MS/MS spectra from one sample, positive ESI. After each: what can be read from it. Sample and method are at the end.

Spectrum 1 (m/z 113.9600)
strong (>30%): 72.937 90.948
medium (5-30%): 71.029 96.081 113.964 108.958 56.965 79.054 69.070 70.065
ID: Reads as inorganic or metal-containing ion. A better scan would help confirm this. Retention 0.3 min.

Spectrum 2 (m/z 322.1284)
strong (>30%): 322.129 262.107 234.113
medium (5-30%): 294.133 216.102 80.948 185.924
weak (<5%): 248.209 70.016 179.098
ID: Likely formula C16H19NO6 ([M+H]+, ion C16H20NO6+). Retention 0.5 min.
Chance of each structure for C16H19NO6 [M+H]+: COC(=O)CN1C(=O)C(C(C)C)Oc2c(OC)cc(C=O)cc21 0.06 | COC(=O)C(C)N1C(=O)C(C)(C)Oc2c(OC)cc(C=O)cc21 0.04 | other 0.90
Peak assignments: 216.102 = C13H14NO2+ (C3H6O4 lost) | 234.113 = C13H16NO3+ (C3H4O3 lost) | 262.107 = C14H16NO4+ (C2H4O2 lost) | 294.133 = C15H20NO5+ (CO lost) | 322.129 = C16H20NO6+ precursor

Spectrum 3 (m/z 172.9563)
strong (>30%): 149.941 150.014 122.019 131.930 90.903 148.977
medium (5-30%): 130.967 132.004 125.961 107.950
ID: Reads as inorganic or metal-containing ion. A better scan would help confirm this. Retention 1.5 min.

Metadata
MS platform: Q Exactive
Preparation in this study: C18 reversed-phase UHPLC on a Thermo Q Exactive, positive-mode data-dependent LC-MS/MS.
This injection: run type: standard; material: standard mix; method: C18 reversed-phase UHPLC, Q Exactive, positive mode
Dataset: EMP 500 Metabolomics
